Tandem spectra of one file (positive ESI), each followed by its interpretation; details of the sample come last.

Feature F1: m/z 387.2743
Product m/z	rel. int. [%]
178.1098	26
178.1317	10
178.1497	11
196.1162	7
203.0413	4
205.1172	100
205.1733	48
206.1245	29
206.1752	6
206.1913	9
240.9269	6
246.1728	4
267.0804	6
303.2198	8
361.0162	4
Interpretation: Tentative composition C20H36N4NaO2+. A better scan would help confirm this. Confidence 0.75. tR 3.5 min.
Peak assignments: 178.1317 = C8H17N3Na+ | 206.1245 = C9H17N3NaO+ (C11H19NO lost) | 206.1913 = C14H24N+ (C6H12N3NaO2 lost)

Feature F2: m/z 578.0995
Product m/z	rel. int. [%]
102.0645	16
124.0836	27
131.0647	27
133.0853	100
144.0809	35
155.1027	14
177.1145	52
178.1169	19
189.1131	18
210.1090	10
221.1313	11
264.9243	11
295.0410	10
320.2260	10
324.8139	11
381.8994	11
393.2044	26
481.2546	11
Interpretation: Small ions: 144.0809 C10H10N+. No confident formula. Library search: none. tR 4.3 min.

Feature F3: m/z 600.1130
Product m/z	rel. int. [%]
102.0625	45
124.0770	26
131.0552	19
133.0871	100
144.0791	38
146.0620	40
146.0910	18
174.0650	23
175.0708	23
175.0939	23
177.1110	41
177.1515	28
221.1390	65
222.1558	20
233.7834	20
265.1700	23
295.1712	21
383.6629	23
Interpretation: Small ions: 146.0910 C5H12N3O2+, 124.0770 C7H10NO+. No confident formula. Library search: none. tR 4.4 min.

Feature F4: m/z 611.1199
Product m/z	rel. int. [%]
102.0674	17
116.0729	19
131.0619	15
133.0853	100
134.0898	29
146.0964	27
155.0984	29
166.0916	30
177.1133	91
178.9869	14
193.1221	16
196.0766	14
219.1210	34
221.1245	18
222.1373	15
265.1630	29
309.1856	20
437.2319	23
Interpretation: Small ions: 146.0964 C10H12N+. No confident formula. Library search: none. tR 4.4 min.

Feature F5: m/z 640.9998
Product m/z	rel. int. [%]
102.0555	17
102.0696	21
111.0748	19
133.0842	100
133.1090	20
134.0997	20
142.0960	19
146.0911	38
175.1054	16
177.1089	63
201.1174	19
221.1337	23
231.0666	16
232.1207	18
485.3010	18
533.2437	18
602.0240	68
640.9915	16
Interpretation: Small ions: 146.0911 C5H12N3O2+, 102.0555 C4H8NO2+. No confident formula. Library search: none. tR 4.6 min.

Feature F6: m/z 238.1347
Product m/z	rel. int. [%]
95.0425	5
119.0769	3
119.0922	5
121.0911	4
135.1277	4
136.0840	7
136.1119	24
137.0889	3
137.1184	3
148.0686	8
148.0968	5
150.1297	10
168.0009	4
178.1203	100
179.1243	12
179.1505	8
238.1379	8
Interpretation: Small ions: 136.1119 C9H14N+. No confident formula. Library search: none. tR 4.6 min.

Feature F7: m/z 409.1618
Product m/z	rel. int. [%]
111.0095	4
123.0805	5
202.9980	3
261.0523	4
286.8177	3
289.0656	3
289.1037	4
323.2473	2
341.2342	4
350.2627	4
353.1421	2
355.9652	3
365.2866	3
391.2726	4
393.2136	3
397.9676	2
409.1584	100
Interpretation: Tentative composition C22H26NaO6+. tR 5.0 min.

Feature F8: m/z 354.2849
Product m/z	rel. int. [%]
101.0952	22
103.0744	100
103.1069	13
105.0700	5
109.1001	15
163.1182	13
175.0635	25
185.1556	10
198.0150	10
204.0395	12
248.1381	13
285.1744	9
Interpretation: Small ions: 105.0700 C8H9+. No confident formula. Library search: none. tR 5.6 min.

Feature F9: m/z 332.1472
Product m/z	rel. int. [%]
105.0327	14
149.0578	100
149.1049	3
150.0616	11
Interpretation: Tentative composition C18H22NO5+. Another ion of the same compound would help confirm this. Much of the strong signal is not assigned to this ion. tR 5.6 min.

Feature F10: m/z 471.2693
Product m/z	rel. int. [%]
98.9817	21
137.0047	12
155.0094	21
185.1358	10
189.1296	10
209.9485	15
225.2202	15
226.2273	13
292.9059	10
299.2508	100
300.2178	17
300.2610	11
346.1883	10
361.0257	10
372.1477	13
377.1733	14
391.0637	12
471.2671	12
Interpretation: A weak lead: LPG 15:0, C21H43O9P, [M+H]+. tR 5.7 min.

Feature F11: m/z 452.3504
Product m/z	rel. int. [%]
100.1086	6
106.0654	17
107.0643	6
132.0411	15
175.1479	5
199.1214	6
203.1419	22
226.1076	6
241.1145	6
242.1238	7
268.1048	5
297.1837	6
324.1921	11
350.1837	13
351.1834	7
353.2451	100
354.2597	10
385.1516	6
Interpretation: Tentative composition C30H46NO2+. A better scan would help confirm this. Confidence 0.79. tR 5.8 min.
Peak assignments: 106.0654 = C7H8N+ | 175.1479 = C13H19+ | 203.1419 = C14H19O+ | 297.1837 = C20H25O2+ (C10H21N lost) | 353.2451 = C24H33O2+ (C6H13N lost)

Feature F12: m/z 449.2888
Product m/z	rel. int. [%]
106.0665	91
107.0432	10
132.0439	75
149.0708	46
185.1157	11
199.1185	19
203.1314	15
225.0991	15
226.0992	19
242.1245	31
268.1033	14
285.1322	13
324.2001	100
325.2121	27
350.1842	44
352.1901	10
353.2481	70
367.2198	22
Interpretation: Tentative composition C27H37N4O2+. Confidence 0.58. tR 5.8 min.
Peak assignments: 132.0439 = C8H6NO+ | 149.0708 = C8H9N2O+ | 199.1185 = C8H15N4O2+ | 285.1322 = C15H17N4O2+ (C12H20 lost) | 350.1842 = C21H24N3O2+ (C6H13N lost) | 353.2481 = C24H33O2+ (C3H4N4 lost)
Possible structures for C27H36N4O2 [M+H]+ (probability): 43% O=C(Nc1ccc(Cc2ccc(NC(=O)NC3CCCCC3)cc2)cc1)NC1CCCCC1 | 57% none of these

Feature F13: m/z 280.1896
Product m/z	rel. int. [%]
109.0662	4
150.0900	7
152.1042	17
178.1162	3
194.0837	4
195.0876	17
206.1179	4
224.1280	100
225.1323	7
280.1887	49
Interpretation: Tentative composition C16H26NO3+. A better scan would help confirm this. Confidence 0.90. tR 6.0 min.
Peak assignments: 150.0900 = C9H12NO+ (C7H14O2 lost) | 224.1280 = C12H18NO3+ (C4H8 lost) | 280.1887 = C16H26NO3+ (precursor)
Possible structures for C16H25NO3 [M+H]+ (probability): 11% Axomadol, COc1cccc(C2(O)CC(O)CCC2CN(C)C)c1 | 89% none of these

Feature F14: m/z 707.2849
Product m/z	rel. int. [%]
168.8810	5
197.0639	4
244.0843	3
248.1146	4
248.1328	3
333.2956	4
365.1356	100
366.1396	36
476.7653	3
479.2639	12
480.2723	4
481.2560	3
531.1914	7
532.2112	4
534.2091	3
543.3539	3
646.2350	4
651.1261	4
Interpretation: [2M+Na]+ of C20H22O5; a weak lead is Di(propylene glycol) dibenzoate, CC(COCC(C)OC(=O)c1ccccc1)OC(=O)c1ccccc1 or something close to it. Another ion of the same compound would help confirm this. Confidence 0.61. tR 6.3 min.
Peak assignments: 197.0639 = C6H13O7+

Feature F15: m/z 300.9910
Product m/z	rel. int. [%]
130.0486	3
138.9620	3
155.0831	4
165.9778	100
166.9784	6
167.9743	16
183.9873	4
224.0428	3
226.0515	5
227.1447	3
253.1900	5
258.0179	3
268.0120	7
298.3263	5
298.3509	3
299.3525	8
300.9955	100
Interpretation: Formula candidates: C10H6FN2O6S+ (46% of fragment height). If right, neutral C10H5FN2O6S, [M+H]+. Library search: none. tR 6.4 min.

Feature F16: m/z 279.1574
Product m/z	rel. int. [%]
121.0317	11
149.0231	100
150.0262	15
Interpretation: C16H23O4+; most likely C16H22O4 as [M+H]+. No structure assigned. A better scan would help confirm this. Confidence 0.85. tR 6.5 min.
Peak assignments: 149.0231 = C8H5O3+ (C8H18O lost)
Possible structures for C16H22O4 [M+H]+ (probability): 13% Octyl hydrogen phthalate, CCCCCCCCOC(=O)c1ccccc1C(=O)O | 3% Diisobutyl phthalate, CC(C)COC(=O)c1ccccc1C(=O)OCC(C)C | 3% Dibutyl phthalate, CCCCOC(=O)c1ccccc1C(=O)OCCCC | 81% none of these

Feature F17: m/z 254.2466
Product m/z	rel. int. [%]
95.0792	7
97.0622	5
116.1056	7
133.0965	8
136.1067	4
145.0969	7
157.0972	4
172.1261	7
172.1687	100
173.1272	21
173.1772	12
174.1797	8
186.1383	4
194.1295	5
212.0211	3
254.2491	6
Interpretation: C16H32NO+; most likely C16H31NO as [M+H]+. No structure assigned. A better scan would help confirm this. Confidence 0.90. tR 6.5 min.
Peak assignments: 116.1056 = C6H14NO+ (C10H18 lost) | 172.1687 = C10H22NO+ (C6H10 lost) | 254.2491 = C16H32NO+ (precursor)
Possible structures for C16H31NO [M+H]+ (probability): 23% N-cyclohexyldecanamide, CCCCCCCCCC(=O)NC1CCCCC1 | 5% N-(3-methylcyclopentyl)decanamide, CCCCCCCCCC(=O)NC1CCC(C)C1 | 72% none of these

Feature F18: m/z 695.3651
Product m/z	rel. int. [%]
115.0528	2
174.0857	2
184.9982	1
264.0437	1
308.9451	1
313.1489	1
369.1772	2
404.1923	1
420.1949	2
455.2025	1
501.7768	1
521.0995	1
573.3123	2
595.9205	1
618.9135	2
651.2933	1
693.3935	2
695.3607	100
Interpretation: Tentative composition C34H56NaO13+. Another ion of the same compound would help confirm this. tR 6.5 min.

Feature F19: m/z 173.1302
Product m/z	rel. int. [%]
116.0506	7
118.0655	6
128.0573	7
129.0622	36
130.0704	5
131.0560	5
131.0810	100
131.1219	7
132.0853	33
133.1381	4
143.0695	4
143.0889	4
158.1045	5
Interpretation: No confident formula. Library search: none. tR 6.7 min.

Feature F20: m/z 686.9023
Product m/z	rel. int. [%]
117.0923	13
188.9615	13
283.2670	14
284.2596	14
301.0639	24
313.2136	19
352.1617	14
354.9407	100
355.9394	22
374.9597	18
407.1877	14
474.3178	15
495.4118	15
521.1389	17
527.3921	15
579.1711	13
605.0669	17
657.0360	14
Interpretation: Reads as inorganic or metal-containing ion. A better scan would help confirm this. Confidence 0.77. tR 6.8 min.

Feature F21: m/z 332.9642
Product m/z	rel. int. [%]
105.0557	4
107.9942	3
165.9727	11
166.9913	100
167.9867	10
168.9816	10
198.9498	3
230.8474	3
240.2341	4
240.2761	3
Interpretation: Reads as inorganic or metal-containing ion. A better scan would help confirm this. Confidence 0.77. tR 6.8 min.

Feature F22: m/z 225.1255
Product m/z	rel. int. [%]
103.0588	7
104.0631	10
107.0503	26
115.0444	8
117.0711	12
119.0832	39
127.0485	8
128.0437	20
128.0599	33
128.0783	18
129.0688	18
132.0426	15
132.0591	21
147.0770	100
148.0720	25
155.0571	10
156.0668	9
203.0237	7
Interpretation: Composition C16H17O+; not identified further. A better scan would help confirm this. Much of the strong signal is not assigned to this ion. tR 6.8 min.

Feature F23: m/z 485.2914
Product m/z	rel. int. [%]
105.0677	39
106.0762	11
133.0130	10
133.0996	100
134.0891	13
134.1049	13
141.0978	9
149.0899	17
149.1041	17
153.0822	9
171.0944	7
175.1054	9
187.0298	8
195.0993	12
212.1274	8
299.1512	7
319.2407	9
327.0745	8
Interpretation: Tentative composition C29H41O6+. A better scan would help confirm this. Much of the strong signal is not assigned to this ion. tR 7.1 min.

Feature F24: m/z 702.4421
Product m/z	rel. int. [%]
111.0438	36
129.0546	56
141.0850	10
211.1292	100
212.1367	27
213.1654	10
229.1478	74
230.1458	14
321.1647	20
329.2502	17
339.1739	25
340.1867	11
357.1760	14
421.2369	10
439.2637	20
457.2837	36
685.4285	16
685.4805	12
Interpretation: Tentative composition C36H64NO12+. A better scan would help confirm this. Confidence 0.76. tR 7.2 min.
Peak assignments: 111.0438 = C6H7O2+ | 129.0546 = C6H9O3+ | 213.1654 = C16H21+ | 321.1647 = C25H21+ | 339.1739 = C25H23O+ | 357.1760 = C14H29O10+

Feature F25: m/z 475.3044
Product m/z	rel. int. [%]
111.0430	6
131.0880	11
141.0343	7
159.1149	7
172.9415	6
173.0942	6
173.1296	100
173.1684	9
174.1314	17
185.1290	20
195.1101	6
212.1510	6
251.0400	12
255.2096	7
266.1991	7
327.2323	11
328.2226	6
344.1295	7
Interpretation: Tentative composition C28H43O6+. A better scan would help confirm this. Much of the strong signal is not assigned to this ion. tR 7.3 min.

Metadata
Organism: Trachymyrmex septentrionalis fungus garden
Acquired on: maXis
Study design: Fungus garden extracts from Trachymyrmex septentrionalis ant colonies were profiled by LC-MS/MS to test an ion identity networking workflow. The design is observational across colonies, with methanol blanks and a standard mix.
Sample metadata: material: fungus garden; extract: dichloromethane-methanol 2:1; latitude and longitude as deposited: 34.39 N, 79.00 W; method: reverse phase C18, ESI positive, maXis Q-TOF
Study: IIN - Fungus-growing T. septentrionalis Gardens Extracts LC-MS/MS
